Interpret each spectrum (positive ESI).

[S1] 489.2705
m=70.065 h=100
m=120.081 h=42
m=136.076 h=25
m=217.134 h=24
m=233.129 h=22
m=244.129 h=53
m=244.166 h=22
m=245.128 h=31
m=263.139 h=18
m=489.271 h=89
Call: [M+H]+ of C25H36N4O6; a weak lead is CC(C)CC(N)C(=O)N1CCCC1C(=O)NC(Cc1ccc(O)cc1)C(=O)N1CCCC1C(=O)O or something close to it. Confidence 0.51. Retention 105 s.
Structure candidates for C25H36N4O6 [M+H]+, most likely first: 37% CC(C)CC(N)C(=O)N1CCCC1C(=O)NC(Cc1ccc(O)cc1)C(=O)N1CCCC1C(=O)O; 5% CCC(C)C(N)C(=O)N1CCCC1C(=O)NC(Cc1ccc(O)cc1)C(=O)N1CCCC1C(=O)O (in silico); 58% other
Peak formulas, by exact mass: 70.065 C4H8N+; 120.081 C8H10N+; 136.076 C8H10NO+; 217.134 C13H17N2O+; 233.129 C13H17N2O2+; 244.129 C10H18N3O4+; 244.166 C11H22N3O3+; 245.128 C14H17N2O2+; 263.139 C14H19N2O3+; 489.271 C25H37N4O6+ (precursor)

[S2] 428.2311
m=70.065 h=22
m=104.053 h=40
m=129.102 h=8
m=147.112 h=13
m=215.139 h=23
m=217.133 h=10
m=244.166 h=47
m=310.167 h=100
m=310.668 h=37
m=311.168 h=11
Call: Low-mass fragments fit 147.112 C6H15N2O2+, 129.102 C6H13N2O+, 70.065 C4H8N+. Often a marker: 70.065 (proline immonium); isomers are possible. Retention 134 s.

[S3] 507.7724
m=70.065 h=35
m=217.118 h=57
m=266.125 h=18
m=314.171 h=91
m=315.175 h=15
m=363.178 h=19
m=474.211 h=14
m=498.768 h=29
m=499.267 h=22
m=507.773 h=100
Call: Low-mass fragments fit 70.065 C4H8N+. Often a marker: 70.065 (proline immonium); isomers are possible. Retention 61 s.

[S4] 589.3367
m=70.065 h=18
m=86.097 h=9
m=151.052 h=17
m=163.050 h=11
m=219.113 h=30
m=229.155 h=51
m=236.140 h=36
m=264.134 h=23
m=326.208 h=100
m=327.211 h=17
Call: Ion C29H45N6O7+, likely [M+H]+ of C29H44N6O7; structure open. Confidence 0.85. Retention 434 s.
Peak formulas, by exact mass: 70.065 C4H8N+; 86.097 C5H12N+; 163.050 C8H7N2O2+; 219.113 C12H15N2O2+; 229.155 C11H21N2O3+; 236.140 C12H18N3O2+; 264.134 C13H18N3O3+; 326.208 C16H28N3O4+

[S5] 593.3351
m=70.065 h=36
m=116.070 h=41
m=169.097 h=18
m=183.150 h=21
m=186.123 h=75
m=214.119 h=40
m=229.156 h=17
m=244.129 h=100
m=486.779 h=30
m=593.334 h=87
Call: Low-mass fragments fit 169.097 C8H13N2O2+, 116.070 C5H10NO2+, 70.065 C4H8N+. Often a marker: 70.065 (proline immonium); isomers are possible. Retention 371 s.

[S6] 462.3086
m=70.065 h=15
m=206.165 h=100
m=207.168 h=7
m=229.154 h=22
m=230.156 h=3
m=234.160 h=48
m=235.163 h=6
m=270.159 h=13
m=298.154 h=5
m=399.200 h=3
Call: Low-mass fragments fit 70.065 C4H8N+. Retention 531 s.

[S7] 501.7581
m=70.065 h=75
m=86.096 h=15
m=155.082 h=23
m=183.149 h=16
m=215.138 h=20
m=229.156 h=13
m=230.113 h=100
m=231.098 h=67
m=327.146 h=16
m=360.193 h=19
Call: Low-mass fragments fit 155.082 C7H11N2O2+, 86.096 C5H12N+, 70.065 C4H8N+. Often a marker: 86.096 (leucine or isoleucine immonium), 70.065 (proline immonium); isomers are possible. Retention 354 s.

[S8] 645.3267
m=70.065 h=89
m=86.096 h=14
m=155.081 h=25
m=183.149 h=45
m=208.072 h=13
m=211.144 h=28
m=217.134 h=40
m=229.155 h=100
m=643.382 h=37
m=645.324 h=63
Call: Low-mass fragments fit 155.081 C7H11N2O2+, 86.096 C5H12N+, 70.065 C4H8N+. Often a marker: 70.065 (proline immonium); isomers are possible. Retention 355 s.

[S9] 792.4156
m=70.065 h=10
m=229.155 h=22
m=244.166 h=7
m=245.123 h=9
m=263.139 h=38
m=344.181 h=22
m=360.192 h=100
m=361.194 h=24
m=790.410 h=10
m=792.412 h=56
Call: Low-mass fragments fit 70.065 C4H8N+. Retention 474 s.

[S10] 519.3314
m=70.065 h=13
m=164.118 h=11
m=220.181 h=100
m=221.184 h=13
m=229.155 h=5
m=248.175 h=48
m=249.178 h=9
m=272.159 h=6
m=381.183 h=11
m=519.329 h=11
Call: Low-mass fragments fit 164.118 C9H14N3+, 70.065 C4H8N+. Retention 477 s.

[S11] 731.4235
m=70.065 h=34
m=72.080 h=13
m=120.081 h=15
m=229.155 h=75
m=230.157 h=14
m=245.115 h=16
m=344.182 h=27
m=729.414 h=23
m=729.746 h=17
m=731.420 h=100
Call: Low-mass fragments fit 120.081 C8H10N+, 72.080 C4H10N+, 70.065 C4H8N+. Often a marker: 120.081 (phenylalanine immonium), 70.065 (proline immonium); isomers are possible. Retention 479 s.

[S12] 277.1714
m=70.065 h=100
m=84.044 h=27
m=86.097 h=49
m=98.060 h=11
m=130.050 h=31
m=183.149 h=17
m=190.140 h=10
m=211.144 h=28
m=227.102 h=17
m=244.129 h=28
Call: Low-mass fragments fit 86.097 C5H12N+, 70.065 C4H8N+. Often a marker: 86.097 (leucine or isoleucine immonium), 70.065 (proline immonium); isomers are possible. Retention 147 s.

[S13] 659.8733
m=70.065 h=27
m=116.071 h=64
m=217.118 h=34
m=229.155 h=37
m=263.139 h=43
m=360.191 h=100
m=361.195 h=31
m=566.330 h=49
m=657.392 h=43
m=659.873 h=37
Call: Low-mass fragments fit 116.071 C5H10NO2+, 70.065 C4H8N+. Often a marker: 70.065 (proline immonium); isomers are possible. Retention 316 s.

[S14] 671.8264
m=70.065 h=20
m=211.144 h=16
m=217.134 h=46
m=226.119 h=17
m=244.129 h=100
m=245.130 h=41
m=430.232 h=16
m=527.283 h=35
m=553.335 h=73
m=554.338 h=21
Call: Low-mass fragments fit 70.065 C4H8N+. Often a marker: 70.065 (proline immonium); isomers are possible. Retention 196 s.

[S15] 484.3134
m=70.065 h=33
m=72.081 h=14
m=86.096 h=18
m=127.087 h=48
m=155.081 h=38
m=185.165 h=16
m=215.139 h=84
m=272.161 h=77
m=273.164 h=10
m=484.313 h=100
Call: [M+H]+ of C23H41N5O6; a weak lead is CC(C)CC(NC(=O)C(N)C(C)C)C(=O)NCC(=O)N1CCCC1C(=O)NC(C(=O)O)C(C)C or something close to it. Likely class: Polypeptides. Confidence 0.52. Retention 220 s.
Structure candidates for C23H41N5O6 [M+H]+, most likely first: 47% CC(C)CC(NC(=O)C(N)C(C)C)C(=O)NCC(=O)N1CCCC1C(=O)NC(C(=O)O)C(C)C; 4% CCC(C)C(NC(=O)C(N)C(C)C)C(=O)NCC(=O)N1CCCC1C(=O)NC(C(=O)O)C(C)C (in silico); 4% CCC(C)C(N)C(=O)NC(C(=O)NCC(=O)N1CCCC1C(=O)NC(C(=O)O)C(C)C)C(C)C (in silico); 45% other
Peak formulas, by exact mass: 70.065 C4H8N+; 72.081 C4H10N+; 86.096 C5H12N+; 127.087 C6H11N2O+; 155.081 C7H11N2O2+; 185.165 C10H21N2O+; 215.139 C10H19N2O3+; 272.161 C12H22N3O4+; 484.313 C23H42N5O6+ (precursor)

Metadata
Species: Burkholderia
MS platform: impact
Extract: solid-phase extraction
Strain: Burkholderia cenocepacia K56-2
Medium: LB
Genotype: wild type
Project: Burkholderia trimethoprim LB
Tags: Burkholderia, Trimethoprim
